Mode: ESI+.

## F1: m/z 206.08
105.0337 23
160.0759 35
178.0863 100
Not annotated. Observed at 21.1 min.

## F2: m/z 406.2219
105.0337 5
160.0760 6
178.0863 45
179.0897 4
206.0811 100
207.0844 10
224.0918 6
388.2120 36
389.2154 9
Unknown. Observed at 21.3 min.

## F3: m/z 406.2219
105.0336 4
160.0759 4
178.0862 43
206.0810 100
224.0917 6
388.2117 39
Not annotated. Observed at 21.4 min.

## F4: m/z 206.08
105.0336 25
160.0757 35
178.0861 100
No confident match or formula. Observed at 21.4 min.

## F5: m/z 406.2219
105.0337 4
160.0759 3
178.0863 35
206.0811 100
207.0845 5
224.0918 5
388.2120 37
Unassigned. Observed at 21.4 min.

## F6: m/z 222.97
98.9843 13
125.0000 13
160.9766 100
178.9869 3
Probably not a sample metabolite as such: calcium adduct ion, CaC8H6NO2Cl+. Confidence 0.63. Observed at 21.5 min.

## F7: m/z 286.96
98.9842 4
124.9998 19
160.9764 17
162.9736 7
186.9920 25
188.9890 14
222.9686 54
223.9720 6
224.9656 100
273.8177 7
Likely inorganic or metal-containing ion. Confidence 0.80. Observed at 21.5 min.

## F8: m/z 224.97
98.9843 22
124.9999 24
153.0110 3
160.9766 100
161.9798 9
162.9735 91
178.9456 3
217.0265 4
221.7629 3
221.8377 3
Likely inorganic or metal-containing ion. Confidence 0.80. Observed at 21.6 min.

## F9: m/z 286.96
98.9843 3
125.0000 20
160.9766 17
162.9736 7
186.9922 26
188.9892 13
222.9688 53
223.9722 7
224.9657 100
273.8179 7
Likely inorganic or metal-containing ion. Confidence 0.80. Observed at 21.6 min.

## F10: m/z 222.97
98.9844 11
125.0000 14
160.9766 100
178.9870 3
Probably not a sample metabolite as such: calcium adduct ion, CaC8H6NO2Cl+. Confidence 0.63. Observed at 21.7 min.

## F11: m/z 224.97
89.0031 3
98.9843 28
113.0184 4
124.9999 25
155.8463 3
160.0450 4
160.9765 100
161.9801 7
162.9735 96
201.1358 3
Likely inorganic or metal-containing ion. Confidence 0.80. Observed at 21.7 min.

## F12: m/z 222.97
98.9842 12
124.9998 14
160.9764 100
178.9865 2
Probably not a sample metabolite as such: calcium adduct ion, CaC8H6NO2Cl+. Confidence 0.63. Observed at 22.4 min.

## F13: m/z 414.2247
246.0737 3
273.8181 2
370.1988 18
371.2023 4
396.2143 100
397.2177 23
Unknown. Observed at 22.6 min.

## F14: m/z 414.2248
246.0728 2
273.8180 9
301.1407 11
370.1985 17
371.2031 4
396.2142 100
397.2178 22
No confident match or formula. Observed at 22.7 min.

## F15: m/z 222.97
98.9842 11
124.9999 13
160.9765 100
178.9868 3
Probably not a sample metabolite as such: calcium adduct ion, CaC8H6NO2Cl+. Confidence 0.63. Observed at 22.8 min.

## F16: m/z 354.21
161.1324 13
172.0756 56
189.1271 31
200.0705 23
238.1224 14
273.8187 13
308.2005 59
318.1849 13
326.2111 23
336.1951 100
Probably not a sample metabolite as such: calcium adduct ion, CaC18H35N2Cl+. Confidence 0.66. Observed at 22.9 min.

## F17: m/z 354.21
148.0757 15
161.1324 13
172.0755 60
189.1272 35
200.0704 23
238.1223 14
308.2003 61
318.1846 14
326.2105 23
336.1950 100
Probably not a sample metabolite as such: calcium adduct ion, CaC18H35N2Cl+. Confidence 0.66. Observed at 23.0 min.

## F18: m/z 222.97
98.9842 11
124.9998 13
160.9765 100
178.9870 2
Probably not a sample metabolite as such: calcium adduct ion, CaC8H6NO2Cl+. Confidence 0.63. Observed at 23.2 min.

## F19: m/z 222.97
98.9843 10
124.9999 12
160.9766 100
Probably not a sample metabolite as such: calcium adduct ion, CaC8H6NO2Cl+. Confidence 0.63. Observed at 23.3 min.

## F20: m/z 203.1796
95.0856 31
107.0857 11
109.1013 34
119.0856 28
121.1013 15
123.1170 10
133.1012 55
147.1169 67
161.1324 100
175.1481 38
Low-mass fragments fit 161.1324 C12H17+, 147.1169 C11H15+, 133.1012 C10H13+, 123.1170 C9H15+, 121.1013 C9H13+, 119.0856 C9H11+, 109.1013 C8H13+, 107.0857 C8H11+, 95.0856 C7H11+. Observed at 23.3 min.

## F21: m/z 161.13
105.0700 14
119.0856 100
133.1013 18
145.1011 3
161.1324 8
No confident match or formula. Observed at 23.4 min.

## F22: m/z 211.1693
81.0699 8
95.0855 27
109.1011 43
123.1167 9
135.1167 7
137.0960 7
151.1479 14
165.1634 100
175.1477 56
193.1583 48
Low-mass fragments fit 165.1634 C12H21+, 151.1479 C11H19+, 137.0960 C9H13O+, 135.1167 C10H15+, 123.1167 C9H15+, 109.1011 C8H13+, 95.0855 C7H11+, 81.0699 C6H9+. Observed at 23.5 min.

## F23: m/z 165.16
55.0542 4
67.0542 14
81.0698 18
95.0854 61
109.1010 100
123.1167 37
Not annotated. Observed at 23.5 min.

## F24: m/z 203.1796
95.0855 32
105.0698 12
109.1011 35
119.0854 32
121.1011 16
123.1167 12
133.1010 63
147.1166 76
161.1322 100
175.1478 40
Low-mass fragments fit 161.1322 C12H17+, 147.1166 C11H15+, 133.1010 C10H13+, 123.1167 C9H15+, 121.1011 C9H13+, 119.0854 C9H11+, 109.1011 C8H13+, 105.0698 C8H9+, 95.0855 C7H11+. Observed at 23.5 min.

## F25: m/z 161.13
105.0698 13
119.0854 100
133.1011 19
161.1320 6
Unknown. Observed at 23.6 min.

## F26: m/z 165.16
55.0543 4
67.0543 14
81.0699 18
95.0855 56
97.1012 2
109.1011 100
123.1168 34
Not annotated. Observed at 23.6 min.

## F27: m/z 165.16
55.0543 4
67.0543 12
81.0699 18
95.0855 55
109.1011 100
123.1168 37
Unassigned. Observed at 23.7 min.

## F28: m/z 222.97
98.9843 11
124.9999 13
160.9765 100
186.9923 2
Probably not a sample metabolite as such: calcium adduct ion, CaC8H6NO2Cl+. Confidence 0.63. Observed at 24.0 min.

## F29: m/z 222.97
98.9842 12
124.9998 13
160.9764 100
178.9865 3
Probably not a sample metabolite as such: calcium adduct ion, CaC8H6NO2Cl+. Confidence 0.63. Observed at 24.1 min.

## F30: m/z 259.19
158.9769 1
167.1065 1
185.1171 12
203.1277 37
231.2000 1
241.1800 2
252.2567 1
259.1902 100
Unknown. Observed at 25.0 min.

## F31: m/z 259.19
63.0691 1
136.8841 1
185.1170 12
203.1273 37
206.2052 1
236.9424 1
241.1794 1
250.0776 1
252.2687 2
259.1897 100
No annotation. Observed at 25.2 min.

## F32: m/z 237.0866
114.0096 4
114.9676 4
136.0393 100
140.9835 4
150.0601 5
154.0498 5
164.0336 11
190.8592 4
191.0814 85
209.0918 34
Low-mass fragments fit 154.0498 C7H8NO3+. Observed at 25.2 min.

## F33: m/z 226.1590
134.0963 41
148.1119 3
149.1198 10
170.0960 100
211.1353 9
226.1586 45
Low-mass fragments fit 170.0960 C12H12N+, 134.0963 C9H12N+. Observed at 25.7 min.

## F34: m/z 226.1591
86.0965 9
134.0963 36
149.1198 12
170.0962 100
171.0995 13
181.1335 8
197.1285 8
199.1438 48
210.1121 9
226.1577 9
Low-mass fragments fit 170.0962 C12H12N+, 134.0963 C9H12N+. Observed at 25.8 min.

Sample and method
Organism listed for the study: Bacteria
Instrument: LTQ Orbitrap
Material: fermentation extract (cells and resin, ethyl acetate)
Medium: ISP-2 broth with sea salt
Method: LTQ Orbitrap positive mode
Strain: isolate KP022
Data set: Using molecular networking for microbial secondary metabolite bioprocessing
Tags: Actinomycetes, Bacillus
